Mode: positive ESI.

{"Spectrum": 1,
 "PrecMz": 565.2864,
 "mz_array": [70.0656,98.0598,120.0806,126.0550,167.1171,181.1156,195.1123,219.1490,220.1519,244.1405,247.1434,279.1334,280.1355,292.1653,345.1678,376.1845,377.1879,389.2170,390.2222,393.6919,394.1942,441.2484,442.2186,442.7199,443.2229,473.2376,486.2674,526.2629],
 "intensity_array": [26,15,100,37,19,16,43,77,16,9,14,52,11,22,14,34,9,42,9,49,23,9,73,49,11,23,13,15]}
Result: By mass alone: 126.0550 C6H8NO2+, 70.0656 C4H8N+. Possible markers: 70.0656 (proline immonium). Retention 3.7 min.

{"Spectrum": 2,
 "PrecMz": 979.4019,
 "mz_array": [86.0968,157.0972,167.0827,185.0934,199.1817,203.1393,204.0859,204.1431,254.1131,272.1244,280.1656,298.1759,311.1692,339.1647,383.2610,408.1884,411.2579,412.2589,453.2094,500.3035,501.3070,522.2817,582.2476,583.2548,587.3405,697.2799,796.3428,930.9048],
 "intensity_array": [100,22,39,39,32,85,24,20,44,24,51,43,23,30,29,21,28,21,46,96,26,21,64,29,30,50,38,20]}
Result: By mass alone: 157.0972 C7H13N2O2+, 86.0968 C5H12N+. Possible markers: 86.0968 (leucine or isoleucine immonium). Retention 3.8 min.

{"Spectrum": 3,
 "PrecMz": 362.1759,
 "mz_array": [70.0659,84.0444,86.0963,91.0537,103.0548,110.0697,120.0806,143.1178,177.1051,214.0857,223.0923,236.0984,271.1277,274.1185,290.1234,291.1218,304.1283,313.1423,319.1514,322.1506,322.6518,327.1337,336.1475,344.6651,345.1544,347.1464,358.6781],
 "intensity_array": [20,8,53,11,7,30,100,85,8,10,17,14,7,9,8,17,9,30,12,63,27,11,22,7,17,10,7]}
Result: By mass alone: 143.1178 C7H15N2O+, 103.0548 C8H7+, 86.0963 C5H12N+, 84.0444 C4H6NO+. Possible markers: 86.0963 (leucine or isoleucine immonium). Retention 3.8 min.

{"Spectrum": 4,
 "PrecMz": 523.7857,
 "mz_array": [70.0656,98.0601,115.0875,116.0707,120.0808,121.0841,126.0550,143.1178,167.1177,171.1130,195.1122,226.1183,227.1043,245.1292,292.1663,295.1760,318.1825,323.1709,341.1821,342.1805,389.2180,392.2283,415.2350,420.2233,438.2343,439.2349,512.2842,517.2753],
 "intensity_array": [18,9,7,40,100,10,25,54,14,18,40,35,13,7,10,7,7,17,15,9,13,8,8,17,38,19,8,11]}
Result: By mass alone: 171.1130 C8H15N2O2+, 126.0550 C6H8NO2+, 120.0808 C8H10N+, 116.0707 C5H10NO2+, 70.0656 C4H8N+. Possible markers: 120.0808 (phenylalanine immonium), 70.0656 (proline immonium). Retention 3.8 min.

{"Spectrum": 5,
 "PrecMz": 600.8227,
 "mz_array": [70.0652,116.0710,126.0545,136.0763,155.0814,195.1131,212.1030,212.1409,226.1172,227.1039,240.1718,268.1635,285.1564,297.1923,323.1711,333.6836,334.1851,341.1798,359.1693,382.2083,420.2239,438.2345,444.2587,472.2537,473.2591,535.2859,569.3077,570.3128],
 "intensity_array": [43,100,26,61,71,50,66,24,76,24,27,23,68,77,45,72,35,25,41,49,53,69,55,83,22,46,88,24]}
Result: By mass alone: 136.0763 C8H10NO+, 116.0710 C5H10NO2+, 70.0652 C4H8N+. Possible markers: 136.0763 (tyrosine immonium), 70.0652 (proline immonium). Retention 3.8 min.

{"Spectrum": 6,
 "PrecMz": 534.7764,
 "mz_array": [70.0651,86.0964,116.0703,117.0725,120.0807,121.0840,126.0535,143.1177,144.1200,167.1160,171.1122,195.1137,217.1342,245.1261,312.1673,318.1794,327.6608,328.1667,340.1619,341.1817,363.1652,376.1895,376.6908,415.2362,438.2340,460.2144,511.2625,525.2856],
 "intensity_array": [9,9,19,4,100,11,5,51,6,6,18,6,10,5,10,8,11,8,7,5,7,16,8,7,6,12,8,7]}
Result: By mass alone: 120.0807 C8H10N+, 86.0964 C5H12N+, 70.0651 C4H8N+. Possible markers: 120.0807 (phenylalanine immonium). Retention 3.8 min.

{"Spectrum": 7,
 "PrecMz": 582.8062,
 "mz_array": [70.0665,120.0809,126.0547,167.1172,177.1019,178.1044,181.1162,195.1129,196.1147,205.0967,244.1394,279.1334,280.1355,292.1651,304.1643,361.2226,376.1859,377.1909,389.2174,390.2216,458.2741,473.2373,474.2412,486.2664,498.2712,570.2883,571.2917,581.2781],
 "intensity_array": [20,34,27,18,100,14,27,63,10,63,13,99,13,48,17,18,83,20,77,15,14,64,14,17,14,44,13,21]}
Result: By mass alone: 120.0809 C8H10N+. Possible markers: 120.0809 (phenylalanine immonium). Retention 3.8 min.

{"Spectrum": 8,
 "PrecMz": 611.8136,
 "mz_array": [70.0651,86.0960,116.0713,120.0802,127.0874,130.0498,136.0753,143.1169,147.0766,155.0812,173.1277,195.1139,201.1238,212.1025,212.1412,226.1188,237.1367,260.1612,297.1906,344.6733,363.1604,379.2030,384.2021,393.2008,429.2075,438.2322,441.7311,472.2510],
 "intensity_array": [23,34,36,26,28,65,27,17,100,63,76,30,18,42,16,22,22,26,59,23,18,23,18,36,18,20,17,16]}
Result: By mass alone: 147.0766 C5H11N2O3+, 130.0498 C5H8NO3+, 127.0874 C6H11N2O+, 116.0713 C5H10NO2+, 70.0651 C4H8N+. Possible markers: 70.0651 (proline immonium). Retention 3.8 min.

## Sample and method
Species: Homo sapiens
Instrument: maXis
Material: saliva
Time: time point 6
Extract: methanol
Study: SEED - Saliva Metabolomics
Keywords: SEED, Saliva
